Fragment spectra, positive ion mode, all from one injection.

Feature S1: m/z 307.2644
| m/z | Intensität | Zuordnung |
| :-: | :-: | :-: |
| 81.0679 | 440 |  |
| 95.0865 | 100 | C7H11+ |
| 97.1004 | 191 | C7H13+ |
| 109.1019 | 189 | C8H13+ (C12H22O2 lost) |
| 119.0857 | 130 | C9H11+ (C11H24O2 lost) |
| 121.1017 | 268 | C9H13+ (C11H22O2 lost) |
| 123.1187 | 226 |  |
| 133.1015 | 123 | C10H13+ (C10H22O2 lost) |
| 135.1183 | 107 | C10H15+ (C10H20O2 lost) |
| 137.0991 | 100 |  |
| 149.1351 | 142 |  |
| 163.1464 | 126 | C12H19+ (C8H16O2 lost) |
| 165.1651 | 114 | C12H21+ (C8H14O2 lost) |
| 175.1499 | 154 | C13H19+ (C7H16O2 lost) |
| 179.1638 | 109 |  |
| 183.1395 | 102 | C11H19O2+ (C9H16 lost) |
| 197.1676 | 93 |  |
| 203.1815 | 98 | C15H23+ (C5H12O2 lost) |
| 239.2033 | 142 |  |
| 245.2308 | 603 |  |
| 263.2391 | 999 | C18H31O+ (C2H4O lost) |
| 307.2654 | 233 | C20H35O2+ precursor |
-> Tentative composition C20H35O2+. Estimated probability 0.87. Observed at 0.7 min.

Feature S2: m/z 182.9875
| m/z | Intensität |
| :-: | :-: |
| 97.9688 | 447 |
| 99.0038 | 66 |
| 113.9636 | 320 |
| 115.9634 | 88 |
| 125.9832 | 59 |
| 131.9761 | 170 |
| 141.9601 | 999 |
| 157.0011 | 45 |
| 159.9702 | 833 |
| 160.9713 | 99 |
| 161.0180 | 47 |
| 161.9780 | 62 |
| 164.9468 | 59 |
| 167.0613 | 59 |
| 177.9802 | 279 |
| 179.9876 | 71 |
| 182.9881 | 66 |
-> Likely inorganic or metal-containing ion. Estimated probability 0.80. Observed at 0.7 min.

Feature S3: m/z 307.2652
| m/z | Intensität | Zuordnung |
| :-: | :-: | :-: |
| 81.0668 | 225 |  |
| 83.0846 | 327 | C6H11+ |
| 95.0832 | 470 |  |
| 97.0658 | 210 | C6H9O+ |
| 97.1012 | 225 | C7H13+ |
| 119.0864 | 179 | C9H11+ (C11H24O2 lost) |
| 121.1021 | 280 | C9H13+ (C11H22O2 lost) |
| 123.1215 | 163 |  |
| 125.0974 | 210 | C8H13O+ (C12H22O lost) |
| 133.1024 | 194 | C10H13+ (C10H22O2 lost) |
| 147.1167 | 171 | C11H15+ (C9H20O2 lost) |
| 149.1333 | 171 | C11H17+ (C9H18O2 lost) |
| 151.1539 | 163 |  |
| 161.1339 | 521 | C12H17+ (C8H18O2 lost) |
| 165.1596 | 206 |  |
| 175.1496 | 315 | C13H19+ (C7H16O2 lost) |
| 179.1470 | 257 |  |
| 179.1818 | 257 |  |
| 245.2343 | 257 |  |
| 263.2396 | 999 | C18H31O+ (C2H4O lost) |
| 265.2515 | 222 | C18H33O+ (C2H2O lost) |
| 307.2680 | 435 |  |
-> Tentative composition C20H35O2+. Estimated probability 0.85. Observed at 0.7 min.

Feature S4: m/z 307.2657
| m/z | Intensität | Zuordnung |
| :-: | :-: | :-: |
| 81.0691 | 770 | C6H9+ |
| 83.0846 | 716 | C6H11+ |
| 93.0684 | 377 | C7H9+ |
| 95.0839 | 224 | C7H11+ |
| 97.1028 | 250 | C7H13+ |
| 101.0593 | 182 | C5H9O2+ |
| 109.1026 | 394 | C8H13+ (C12H22O2 lost) |
| 111.0807 | 474 | C7H11O+ (C13H24O lost) |
| 111.1224 | 309 |  |
| 121.1022 | 250 | C9H13+ (C11H22O2 lost) |
| 123.1206 | 360 |  |
| 133.1012 | 212 | C10H13+ (C10H22O2 lost) |
| 149.1371 | 182 |  |
| 165.1336 | 254 |  |
| 167.1112 | 203 |  |
| 189.1641 | 224 | C14H21+ (C6H14O2 lost) |
| 199.1731 | 186 |  |
| 245.2276 | 639 | C18H29+ (C2H6O2 lost) |
| 247.2466 | 195 |  |
| 263.2411 | 999 |  |
| 264.2361 | 347 |  |
| 307.2624 | 220 | C20H35O2+ precursor |
-> Tentative composition C20H35O2+. Estimated probability 0.57. Observed at 0.7 min.

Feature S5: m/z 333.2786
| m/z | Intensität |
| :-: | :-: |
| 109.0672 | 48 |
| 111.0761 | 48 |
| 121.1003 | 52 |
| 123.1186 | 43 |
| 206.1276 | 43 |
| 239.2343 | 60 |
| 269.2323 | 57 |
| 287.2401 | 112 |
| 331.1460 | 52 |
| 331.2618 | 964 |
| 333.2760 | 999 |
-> Tentative composition C20H38NaO2+. Another ion of the same compound would help confirm this. Observed at 0.8 min.

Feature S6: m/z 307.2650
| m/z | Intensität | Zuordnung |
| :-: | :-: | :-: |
| 81.0677 | 122 |  |
| 83.0850 | 326 | C6H11+ |
| 95.0867 | 235 | C7H11+ |
| 97.0993 | 114 | C7H13+ |
| 109.1028 | 267 | C8H13+ (C12H22O2 lost) |
| 133.1020 | 274 | C10H13+ (C10H22O2 lost) |
| 135.1160 | 98 | C10H15+ (C10H20O2 lost) |
| 139.1103 | 127 | C9H15O+ (C11H20O lost) |
| 139.1603 | 109 |  |
| 149.1385 | 160 |  |
| 151.1486 | 127 | C11H19+ (C9H16O2 lost) |
| 163.1490 | 215 | C12H19+ (C8H16O2 lost) |
| 167.1449 | 145 |  |
| 175.1482 | 142 | C13H19+ (C7H16O2 lost) |
| 179.1807 | 350 | C13H23+ (C7H12O2 lost) |
| 199.1750 | 129 |  |
| 243.2161 | 98 |  |
| 245.2308 | 919 |  |
| 261.2265 | 114 |  |
| 263.2369 | 999 | C18H31O+ (C2H4O lost) |
| 264.2408 | 191 |  |
| 305.2497 | 140 |  |
-> Tentative composition C20H35O2+. Estimated probability 0.81. Observed at 0.8 min.

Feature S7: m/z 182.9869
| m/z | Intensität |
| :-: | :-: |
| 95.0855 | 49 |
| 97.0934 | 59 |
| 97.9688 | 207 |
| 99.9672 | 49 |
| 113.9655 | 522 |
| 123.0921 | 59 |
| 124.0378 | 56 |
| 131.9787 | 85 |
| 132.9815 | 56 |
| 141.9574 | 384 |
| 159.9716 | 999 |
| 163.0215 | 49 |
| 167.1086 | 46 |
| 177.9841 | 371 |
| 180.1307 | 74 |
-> Likely inorganic or metal-containing ion. Estimated probability 0.80. Observed at 0.8 min.

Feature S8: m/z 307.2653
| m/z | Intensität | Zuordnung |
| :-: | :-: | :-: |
| 81.0705 | 201 | C6H9+ |
| 83.0849 | 251 | C6H11+ |
| 97.1006 | 498 | C7H13+ |
| 101.0612 | 144 | C5H9O2+ |
| 109.1019 | 485 | C8H13+ (C12H22O2 lost) |
| 121.1044 | 234 |  |
| 123.1176 | 271 | C9H15+ (C11H20O2 lost) |
| 127.0336 | 136 |  |
| 135.1174 | 136 | C10H15+ (C10H20O2 lost) |
| 137.1010 | 193 |  |
| 139.1150 | 189 |  |
| 147.1074 | 144 |  |
| 149.1355 | 197 |  |
| 151.1159 | 222 |  |
| 157.1218 | 218 | C9H17O2+ (C11H18 lost) |
| 161.1353 | 160 |  |
| 165.1285 | 255 | C11H17O+ (C9H18O lost) |
| 171.1341 | 140 |  |
| 185.1441 | 181 |  |
| 245.2267 | 999 | C18H29+ (C2H6O2 lost) |
| 246.2387 | 226 |  |
| 263.2388 | 699 | C18H31O+ (C2H4O lost) |
-> Tentative composition C20H35O2+. Estimated probability 0.85. Observed at 0.8 min.

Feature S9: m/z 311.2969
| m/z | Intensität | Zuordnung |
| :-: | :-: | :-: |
| 81.0691 | 88 | C6H9+ |
| 83.0849 | 140 | C6H11+ |
| 95.0861 | 144 | C7H11+ |
| 97.0668 | 76 |  |
| 97.1014 | 165 | C7H13+ |
| 109.1022 | 157 | C8H13+ |
| 111.1180 | 136 | C8H15+ |
| 121.1030 | 193 |  |
| 135.1172 | 146 | C10H15+ (C10H24O2 lost) |
| 149.1334 | 82 | C11H17+ (C9H22O2 lost) |
| 163.1500 | 89 |  |
| 165.1647 | 78 | C12H21+ (C8H18O2 lost) |
| 245.2293 | 116 |  |
| 246.2317 | 74 |  |
| 247.2431 | 377 | C18H31+ (C2H8O2 lost) |
| 248.2480 | 152 |  |
| 263.2386 | 242 | C18H31O+ (C2H8O lost) |
| 264.2412 | 76 |  |
| 265.2552 | 662 | C18H33O+ (C2H6O lost) |
| 266.2596 | 133 |  |
| 309.2810 | 104 |  |
| 311.2966 | 999 | C20H39O2+ precursor |
-> Probably FA 18:1 ethyl ester, C20H38O2, as [M+H]+. This scan alone may not settle the call. Estimated probability 0.86. Observed at 0.8 min.

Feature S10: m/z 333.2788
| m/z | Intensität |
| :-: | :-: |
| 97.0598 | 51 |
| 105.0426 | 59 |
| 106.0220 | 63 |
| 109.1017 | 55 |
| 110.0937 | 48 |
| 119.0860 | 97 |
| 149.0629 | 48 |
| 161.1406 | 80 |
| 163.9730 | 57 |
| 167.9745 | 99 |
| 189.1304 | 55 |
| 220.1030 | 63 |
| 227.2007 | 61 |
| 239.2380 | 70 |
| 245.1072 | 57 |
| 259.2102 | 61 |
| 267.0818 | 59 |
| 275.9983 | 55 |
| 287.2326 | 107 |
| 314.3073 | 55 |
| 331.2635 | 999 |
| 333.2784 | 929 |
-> Composition C20H38NaO2+; not identified further. Another ion of the same compound would help confirm this. Observed at 0.8 min.

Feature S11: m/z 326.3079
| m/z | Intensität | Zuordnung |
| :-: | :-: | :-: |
| 81.0703 | 299 | C6H9+ |
| 83.0852 | 266 | C6H11+ |
| 95.0877 | 212 |  |
| 97.1010 | 430 | C7H13+ |
| 109.1026 | 120 | C8H13+ |
| 121.1019 | 153 | C9H13+ |
| 122.1106 | 127 |  |
| 133.1021 | 214 | C10H13+ (C10H27NO2 lost) |
| 135.1174 | 306 | C10H15+ (C10H25NO2 lost) |
| 149.1351 | 324 |  |
| 153.1270 | 176 | C10H17O+ (C10H23NO lost) |
| 163.1496 | 233 | C12H19+ (C8H21NO2 lost) |
| 179.1814 | 190 |  |
| 245.2287 | 291 | C18H29+ (C2H11NO2 lost) |
| 247.2426 | 418 | C18H31+ (C2H9NO2 lost) |
| 263.2378 | 754 | C18H31O+ (C2H9NO lost) |
| 264.2406 | 141 |  |
| 265.2551 | 470 | C18H33O+ (C2H7NO lost) |
| 266.2575 | 157 |  |
| 309.2808 | 338 | C20H37O2+ (NH3 lost) |
| 311.2982 | 999 |  |
| 312.2963 | 179 |  |
-> Composition C20H40NO2+; not identified further. Estimated probability 0.95. Observed at 0.8 min.

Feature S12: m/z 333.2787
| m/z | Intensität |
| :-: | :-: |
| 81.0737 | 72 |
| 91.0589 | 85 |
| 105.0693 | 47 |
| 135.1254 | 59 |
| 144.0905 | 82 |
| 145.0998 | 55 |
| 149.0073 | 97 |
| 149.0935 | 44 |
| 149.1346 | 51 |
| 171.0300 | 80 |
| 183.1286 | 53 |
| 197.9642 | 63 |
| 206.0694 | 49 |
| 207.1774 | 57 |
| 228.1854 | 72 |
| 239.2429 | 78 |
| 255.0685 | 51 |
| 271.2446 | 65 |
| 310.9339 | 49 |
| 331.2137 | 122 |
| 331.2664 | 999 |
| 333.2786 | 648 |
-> Composition C20H38NaO2+; not identified further. Another ion of the same compound would help confirm this. Observed at 0.8 min.

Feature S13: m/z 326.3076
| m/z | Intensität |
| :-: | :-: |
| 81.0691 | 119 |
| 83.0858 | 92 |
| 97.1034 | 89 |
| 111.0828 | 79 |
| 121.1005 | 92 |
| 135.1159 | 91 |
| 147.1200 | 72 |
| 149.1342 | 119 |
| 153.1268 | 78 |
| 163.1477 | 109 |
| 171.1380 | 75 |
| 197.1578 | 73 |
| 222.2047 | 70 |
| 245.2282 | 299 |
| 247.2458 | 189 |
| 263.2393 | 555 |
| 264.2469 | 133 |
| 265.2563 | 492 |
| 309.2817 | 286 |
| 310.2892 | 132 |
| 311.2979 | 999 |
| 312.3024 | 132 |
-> Composition C20H40NO2+; not identified further. Much of the strong signal is not assigned to this ion. Observed at 0.8 min.

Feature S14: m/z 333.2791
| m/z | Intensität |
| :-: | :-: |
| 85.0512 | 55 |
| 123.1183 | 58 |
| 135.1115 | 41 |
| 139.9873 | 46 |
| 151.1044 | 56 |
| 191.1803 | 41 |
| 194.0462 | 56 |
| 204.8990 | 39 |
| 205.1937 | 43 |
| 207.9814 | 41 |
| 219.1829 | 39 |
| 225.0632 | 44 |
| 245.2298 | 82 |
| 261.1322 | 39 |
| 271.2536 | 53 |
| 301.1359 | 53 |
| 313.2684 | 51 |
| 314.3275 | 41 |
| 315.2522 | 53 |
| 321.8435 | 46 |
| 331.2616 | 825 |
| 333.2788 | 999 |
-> Composition C20H38NaO2+; not identified further. Another ion of the same compound would help confirm this. Observed at 0.8 min.

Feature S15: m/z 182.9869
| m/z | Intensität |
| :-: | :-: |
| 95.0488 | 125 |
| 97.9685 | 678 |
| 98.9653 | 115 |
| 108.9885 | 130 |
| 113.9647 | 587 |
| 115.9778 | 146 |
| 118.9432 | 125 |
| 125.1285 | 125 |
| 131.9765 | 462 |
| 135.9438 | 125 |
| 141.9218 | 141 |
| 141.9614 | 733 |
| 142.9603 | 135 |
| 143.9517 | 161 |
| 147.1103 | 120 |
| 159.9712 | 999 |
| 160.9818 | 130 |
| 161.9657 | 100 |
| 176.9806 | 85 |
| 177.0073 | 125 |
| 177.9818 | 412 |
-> Likely inorganic or metal-containing ion. Estimated probability 0.80. Observed at 0.8 min.

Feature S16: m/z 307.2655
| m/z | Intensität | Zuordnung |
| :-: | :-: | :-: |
| 81.0694 | 285 | C6H9+ |
| 83.0857 | 175 | C6H11+ |
| 95.0862 | 172 | C7H11+ |
| 97.1021 | 458 | C7H13+ |
| 109.1002 | 196 | C8H13+ (C12H22O2 lost) |
| 119.0855 | 137 | C9H11+ (C11H24O2 lost) |
| 121.1052 | 161 |  |
| 123.1167 | 205 | C9H15+ (C11H20O2 lost) |
| 133.1089 | 184 |  |
| 135.1182 | 155 | C10H15+ (C10H20O2 lost) |
| 157.1242 | 285 |  |
| 161.1332 | 166 | C12H17+ (C8H18O2 lost) |
| 163.0235 | 119 |  |
| 165.1656 | 223 |  |
| 167.1474 | 155 |  |
| 175.1478 | 184 | C13H19+ (C7H16O2 lost) |
| 177.1684 | 122 |  |
| 179.1481 | 128 |  |
| 225.1402 | 122 |  |
| 225.1822 | 143 |  |
| 245.2271 | 485 | C18H29+ (C2H6O2 lost) |
| 263.2368 | 999 | C18H31O+ (C2H4O lost) |
-> Tentative composition C20H35O2+. Estimated probability 0.74. Observed at 0.9 min.

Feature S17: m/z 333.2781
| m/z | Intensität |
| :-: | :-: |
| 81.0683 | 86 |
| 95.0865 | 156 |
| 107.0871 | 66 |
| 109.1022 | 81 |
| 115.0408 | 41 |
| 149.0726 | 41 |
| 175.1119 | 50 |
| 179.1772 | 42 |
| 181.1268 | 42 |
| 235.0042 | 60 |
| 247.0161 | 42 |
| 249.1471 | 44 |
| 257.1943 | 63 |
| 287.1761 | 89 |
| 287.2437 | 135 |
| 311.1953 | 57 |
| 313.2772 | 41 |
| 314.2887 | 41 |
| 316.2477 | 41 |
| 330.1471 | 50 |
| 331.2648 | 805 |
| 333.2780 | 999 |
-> Composition C20H38NaO2+; not identified further. Another ion of the same compound would help confirm this. Observed at 0.9 min.

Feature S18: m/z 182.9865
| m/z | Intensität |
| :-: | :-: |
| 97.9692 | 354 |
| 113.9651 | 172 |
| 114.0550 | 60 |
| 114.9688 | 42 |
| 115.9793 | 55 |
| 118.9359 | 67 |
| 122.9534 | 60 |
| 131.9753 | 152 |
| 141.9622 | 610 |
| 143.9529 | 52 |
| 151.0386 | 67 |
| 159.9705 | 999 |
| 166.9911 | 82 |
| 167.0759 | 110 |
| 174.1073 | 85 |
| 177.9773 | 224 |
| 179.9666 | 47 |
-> Likely inorganic or metal-containing ion. Estimated probability 0.80. Observed at 0.9 min.

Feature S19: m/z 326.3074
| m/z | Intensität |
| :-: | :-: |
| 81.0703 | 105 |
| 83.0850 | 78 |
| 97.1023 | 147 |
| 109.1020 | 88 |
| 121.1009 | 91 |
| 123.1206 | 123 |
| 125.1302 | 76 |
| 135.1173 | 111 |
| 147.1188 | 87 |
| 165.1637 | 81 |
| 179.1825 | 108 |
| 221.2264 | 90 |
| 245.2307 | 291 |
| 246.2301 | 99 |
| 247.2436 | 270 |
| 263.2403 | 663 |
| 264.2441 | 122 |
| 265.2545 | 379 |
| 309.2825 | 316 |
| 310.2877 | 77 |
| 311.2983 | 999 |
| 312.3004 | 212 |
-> Composition C20H40NO2+; not identified further. Much of the strong signal is not assigned to this ion. Observed at 0.9 min.

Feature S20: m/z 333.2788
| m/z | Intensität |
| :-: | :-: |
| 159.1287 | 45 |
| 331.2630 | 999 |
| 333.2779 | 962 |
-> Composition C20H38NaO2+; not identified further. Another ion of the same compound would help confirm this. Observed at 0.9 min.

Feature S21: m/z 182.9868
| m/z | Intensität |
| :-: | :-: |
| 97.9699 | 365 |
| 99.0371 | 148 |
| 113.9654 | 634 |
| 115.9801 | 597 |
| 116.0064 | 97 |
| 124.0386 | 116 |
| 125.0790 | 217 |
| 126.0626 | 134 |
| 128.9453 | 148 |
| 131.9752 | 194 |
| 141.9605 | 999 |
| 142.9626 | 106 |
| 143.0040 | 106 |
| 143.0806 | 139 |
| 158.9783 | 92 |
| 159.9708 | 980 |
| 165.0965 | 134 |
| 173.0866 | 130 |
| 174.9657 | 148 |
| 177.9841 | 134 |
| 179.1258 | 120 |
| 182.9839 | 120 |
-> Likely inorganic or metal-containing ion. Estimated probability 0.80. Observed at 0.9 min.

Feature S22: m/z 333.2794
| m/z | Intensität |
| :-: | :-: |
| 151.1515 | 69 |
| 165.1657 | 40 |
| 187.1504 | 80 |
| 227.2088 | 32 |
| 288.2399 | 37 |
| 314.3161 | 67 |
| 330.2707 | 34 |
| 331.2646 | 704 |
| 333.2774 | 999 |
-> Tentative composition C20H38NaO2+. Another ion of the same compound would help confirm this. Observed at 0.9 min.

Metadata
MS platform: maXis
This injection: run type: blank; method: reverse phase C18, ESI positive, maXis Impact HD
Dataset: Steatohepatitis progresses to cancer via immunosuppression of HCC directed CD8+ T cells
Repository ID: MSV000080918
